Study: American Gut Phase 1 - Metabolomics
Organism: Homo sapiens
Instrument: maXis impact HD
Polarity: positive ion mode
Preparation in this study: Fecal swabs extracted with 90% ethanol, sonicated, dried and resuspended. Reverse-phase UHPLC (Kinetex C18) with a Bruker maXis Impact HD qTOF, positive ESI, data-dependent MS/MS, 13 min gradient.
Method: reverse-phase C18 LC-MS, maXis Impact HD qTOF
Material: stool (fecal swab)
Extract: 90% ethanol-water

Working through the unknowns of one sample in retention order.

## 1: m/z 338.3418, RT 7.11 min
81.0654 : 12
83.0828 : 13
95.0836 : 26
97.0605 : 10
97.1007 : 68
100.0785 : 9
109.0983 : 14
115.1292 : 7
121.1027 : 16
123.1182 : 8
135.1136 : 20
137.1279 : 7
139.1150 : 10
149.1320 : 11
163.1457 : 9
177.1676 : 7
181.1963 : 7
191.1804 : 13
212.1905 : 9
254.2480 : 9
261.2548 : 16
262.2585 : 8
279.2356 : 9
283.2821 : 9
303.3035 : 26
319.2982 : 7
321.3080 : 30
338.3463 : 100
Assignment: Neutral losses: H2O + NH3 to 303.3035. Small ions: 97.1007 C7H13+. No formula scored well. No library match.

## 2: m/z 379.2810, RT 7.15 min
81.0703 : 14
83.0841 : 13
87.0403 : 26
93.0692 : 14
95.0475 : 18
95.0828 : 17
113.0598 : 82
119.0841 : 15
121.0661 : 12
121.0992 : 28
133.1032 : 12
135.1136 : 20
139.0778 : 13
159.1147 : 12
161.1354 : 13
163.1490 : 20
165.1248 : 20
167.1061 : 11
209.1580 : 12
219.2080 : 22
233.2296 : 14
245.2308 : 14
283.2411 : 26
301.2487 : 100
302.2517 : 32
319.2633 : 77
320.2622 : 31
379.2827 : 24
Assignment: Likely the lipid MG 18:1 (C21H40O4, [M+Na]+). This ion alone may not settle the call.
Peak assignments: m/z 81.0703 C6H9+; m/z 93.0692 C7H9+; m/z 95.0475 C4H8NaO+; m/z 113.0598 C6H9O2+; m/z 165.1248 C9H18NaO+; m/z 167.1061 C10H15O2+; m/z 283.2411 C21H31+ loss of H9NaO4; m/z 301.2487 C19H34NaO+ loss of C2H6O3; m/z 319.2633 C21H35O2+ loss of H5NaO2; m/z 379.2827 C21H40NaO4+ (precursor)

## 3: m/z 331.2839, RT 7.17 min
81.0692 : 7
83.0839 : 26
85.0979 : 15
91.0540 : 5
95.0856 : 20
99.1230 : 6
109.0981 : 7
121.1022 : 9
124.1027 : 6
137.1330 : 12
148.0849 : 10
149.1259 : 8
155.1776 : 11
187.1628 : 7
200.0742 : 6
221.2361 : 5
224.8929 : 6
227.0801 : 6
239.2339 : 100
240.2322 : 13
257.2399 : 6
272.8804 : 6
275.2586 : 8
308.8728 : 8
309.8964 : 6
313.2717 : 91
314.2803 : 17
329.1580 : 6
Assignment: Ion formula C19H39O4+; adduct and structure open. Some main peaks are unassigned, so the spectrum may be mixed.

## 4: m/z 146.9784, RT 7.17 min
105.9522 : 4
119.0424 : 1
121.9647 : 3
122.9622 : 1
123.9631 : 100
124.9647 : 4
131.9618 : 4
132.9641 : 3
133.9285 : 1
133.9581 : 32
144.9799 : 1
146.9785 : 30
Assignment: Likely inorganic or metal-containing ion.

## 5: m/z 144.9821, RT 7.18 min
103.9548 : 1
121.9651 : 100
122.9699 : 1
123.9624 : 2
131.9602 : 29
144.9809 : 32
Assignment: Likely inorganic or metal-containing ion.

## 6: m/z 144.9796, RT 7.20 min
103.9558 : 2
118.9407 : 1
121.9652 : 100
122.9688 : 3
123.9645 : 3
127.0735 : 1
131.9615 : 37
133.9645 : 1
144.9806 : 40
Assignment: Likely inorganic or metal-containing ion.

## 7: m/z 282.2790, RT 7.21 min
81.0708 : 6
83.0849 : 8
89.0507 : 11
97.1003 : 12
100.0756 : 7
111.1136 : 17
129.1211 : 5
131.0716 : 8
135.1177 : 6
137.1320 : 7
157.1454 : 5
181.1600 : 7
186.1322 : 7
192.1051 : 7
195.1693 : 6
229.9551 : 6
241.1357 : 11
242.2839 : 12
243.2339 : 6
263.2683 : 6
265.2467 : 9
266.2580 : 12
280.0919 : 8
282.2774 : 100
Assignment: Ion formula probably C18H36NO+.

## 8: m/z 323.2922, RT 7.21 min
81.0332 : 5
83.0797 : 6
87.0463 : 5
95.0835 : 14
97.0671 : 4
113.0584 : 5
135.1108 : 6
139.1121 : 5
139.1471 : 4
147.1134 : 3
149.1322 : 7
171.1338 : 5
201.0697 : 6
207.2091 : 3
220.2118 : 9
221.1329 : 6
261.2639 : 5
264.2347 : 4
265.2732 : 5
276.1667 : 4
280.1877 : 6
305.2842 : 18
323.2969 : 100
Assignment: Small ions: 149.1322 C11H17+, 139.1471 C10H19+. No formula scored well. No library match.

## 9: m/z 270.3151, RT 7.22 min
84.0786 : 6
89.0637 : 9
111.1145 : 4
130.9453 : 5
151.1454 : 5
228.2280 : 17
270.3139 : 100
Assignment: Ion formula probably C18H40N+.

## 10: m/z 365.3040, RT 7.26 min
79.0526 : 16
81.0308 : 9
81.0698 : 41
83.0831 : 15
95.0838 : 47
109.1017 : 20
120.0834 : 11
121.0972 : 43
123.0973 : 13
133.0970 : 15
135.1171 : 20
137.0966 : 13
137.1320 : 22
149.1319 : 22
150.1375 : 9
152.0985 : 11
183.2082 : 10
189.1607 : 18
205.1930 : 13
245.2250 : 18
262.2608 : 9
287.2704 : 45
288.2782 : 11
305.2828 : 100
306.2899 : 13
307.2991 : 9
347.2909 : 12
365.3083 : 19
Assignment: Ion formula C23H41O3+; adduct and structure open.

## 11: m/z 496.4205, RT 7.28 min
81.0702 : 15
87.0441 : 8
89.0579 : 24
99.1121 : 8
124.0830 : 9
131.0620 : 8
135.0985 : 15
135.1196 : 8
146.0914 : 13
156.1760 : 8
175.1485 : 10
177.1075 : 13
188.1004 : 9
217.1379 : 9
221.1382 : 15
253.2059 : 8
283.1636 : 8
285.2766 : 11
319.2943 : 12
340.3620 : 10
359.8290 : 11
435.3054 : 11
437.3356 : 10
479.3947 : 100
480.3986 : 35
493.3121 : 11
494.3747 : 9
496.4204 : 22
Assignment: Ion formula probably C26H58NO7+.

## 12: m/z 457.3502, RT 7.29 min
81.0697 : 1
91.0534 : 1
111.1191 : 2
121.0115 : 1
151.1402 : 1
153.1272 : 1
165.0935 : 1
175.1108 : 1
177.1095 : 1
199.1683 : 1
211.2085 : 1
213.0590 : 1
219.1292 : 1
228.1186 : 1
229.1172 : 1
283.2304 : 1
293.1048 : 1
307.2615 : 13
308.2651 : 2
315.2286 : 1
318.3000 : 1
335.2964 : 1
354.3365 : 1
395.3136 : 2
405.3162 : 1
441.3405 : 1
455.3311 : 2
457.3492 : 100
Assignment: Ion formula probably C26H49O6+. This scan alone may not settle the call.
Peak assignments: m/z 81.0697 C6H9+; m/z 91.0534 C7H7+; m/z 153.1272 C10H17O+; m/z 175.1108 C12H15O+; m/z 199.1683 C12H23O2+; m/z 307.2615 C20H35O2+ loss of C6H14O4; m/z 395.3136 C24H43O4+ loss of C2H6O2; m/z 457.3492 C26H49O6+ (precursor)

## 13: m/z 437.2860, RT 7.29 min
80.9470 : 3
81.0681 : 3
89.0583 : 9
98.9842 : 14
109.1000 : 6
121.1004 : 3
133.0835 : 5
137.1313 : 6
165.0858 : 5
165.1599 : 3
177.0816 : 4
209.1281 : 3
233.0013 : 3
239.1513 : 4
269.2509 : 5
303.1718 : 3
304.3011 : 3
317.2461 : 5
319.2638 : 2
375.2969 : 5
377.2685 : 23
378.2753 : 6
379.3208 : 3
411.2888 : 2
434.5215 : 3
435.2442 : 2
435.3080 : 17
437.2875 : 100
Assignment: Ion formula probably C23H42NaO6+. This scan alone may not settle the call.

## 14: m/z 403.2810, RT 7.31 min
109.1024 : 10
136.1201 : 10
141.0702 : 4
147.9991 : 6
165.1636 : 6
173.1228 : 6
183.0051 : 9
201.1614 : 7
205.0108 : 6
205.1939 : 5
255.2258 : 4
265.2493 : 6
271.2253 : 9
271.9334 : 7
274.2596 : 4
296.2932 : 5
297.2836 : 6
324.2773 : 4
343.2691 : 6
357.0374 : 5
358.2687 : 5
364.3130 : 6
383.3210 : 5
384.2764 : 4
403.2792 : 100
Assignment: Ion formula probably C23H40NaO4+. This ion alone may not settle the call.

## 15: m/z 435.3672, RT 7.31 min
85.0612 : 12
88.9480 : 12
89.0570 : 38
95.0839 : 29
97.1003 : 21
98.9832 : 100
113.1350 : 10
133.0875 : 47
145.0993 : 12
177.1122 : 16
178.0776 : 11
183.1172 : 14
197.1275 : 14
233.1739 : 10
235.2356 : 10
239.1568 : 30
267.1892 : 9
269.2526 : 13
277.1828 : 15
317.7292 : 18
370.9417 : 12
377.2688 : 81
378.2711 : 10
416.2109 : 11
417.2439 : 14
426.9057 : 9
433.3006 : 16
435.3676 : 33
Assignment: Ion formula C24H51O6+; adduct and structure open. This scan alone may not settle the call. Some main peaks are unassigned, so the spectrum may be mixed.

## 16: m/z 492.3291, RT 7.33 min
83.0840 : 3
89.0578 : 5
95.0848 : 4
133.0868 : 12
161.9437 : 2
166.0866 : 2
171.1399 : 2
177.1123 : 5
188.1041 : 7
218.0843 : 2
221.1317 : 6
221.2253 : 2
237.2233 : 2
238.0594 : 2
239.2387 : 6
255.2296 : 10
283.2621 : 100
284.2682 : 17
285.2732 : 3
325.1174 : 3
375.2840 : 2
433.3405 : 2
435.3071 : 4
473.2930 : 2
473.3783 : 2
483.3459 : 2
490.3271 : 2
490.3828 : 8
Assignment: Ion formula probably C28H46NO6+. This scan alone may not settle the call.
Peak assignments: m/z 95.0848 C7H11+; m/z 221.1317 C17H17+; m/z 283.2621 C18H35O2+

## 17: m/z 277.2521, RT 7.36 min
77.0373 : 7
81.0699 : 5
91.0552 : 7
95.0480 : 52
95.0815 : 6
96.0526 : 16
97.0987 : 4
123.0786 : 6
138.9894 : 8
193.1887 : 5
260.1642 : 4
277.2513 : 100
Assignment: Ion formula C19H33O+; adduct and structure open. This scan alone may not settle the call.
Ranked candidates for C19H32O [M+H]+: 2-pentadec-14-enylfuran, C=CCCCCCCCCCCCCCc1ccco1, p=10%; other, p=90%
Peak assignments: m/z 81.0699 C6H9+ loss of C13H24O; m/z 95.0480 C6H7O+ loss of C13H26; m/z 277.2513 C19H33O+ (precursor)

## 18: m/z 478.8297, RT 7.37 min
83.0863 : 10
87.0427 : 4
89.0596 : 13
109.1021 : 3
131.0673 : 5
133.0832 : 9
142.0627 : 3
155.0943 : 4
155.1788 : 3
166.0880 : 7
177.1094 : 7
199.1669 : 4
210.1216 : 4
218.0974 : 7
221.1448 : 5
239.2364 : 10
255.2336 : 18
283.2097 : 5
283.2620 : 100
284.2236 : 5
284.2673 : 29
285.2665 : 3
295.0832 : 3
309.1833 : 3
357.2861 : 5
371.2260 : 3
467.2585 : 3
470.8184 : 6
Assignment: Small ions: 89.0596 C4H9O2+, 83.0863 C6H11+. No formula scored well. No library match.

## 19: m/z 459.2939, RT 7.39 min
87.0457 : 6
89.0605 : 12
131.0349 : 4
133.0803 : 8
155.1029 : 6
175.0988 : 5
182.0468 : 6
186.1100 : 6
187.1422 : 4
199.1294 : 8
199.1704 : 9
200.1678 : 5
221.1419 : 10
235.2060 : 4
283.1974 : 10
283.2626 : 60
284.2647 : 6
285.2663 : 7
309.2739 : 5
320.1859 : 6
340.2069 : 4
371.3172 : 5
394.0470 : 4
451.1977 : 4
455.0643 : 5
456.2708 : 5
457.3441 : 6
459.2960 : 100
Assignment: Ion formula probably C24H43O8+. This scan alone may not settle the call.
Peak assignments: m/z 89.0605 C4H9O2+; m/z 235.2060 C16H27O+; m/z 283.2626 C18H35O2+ loss of C6H8O6; m/z 459.2960 C24H43O8+ (precursor)
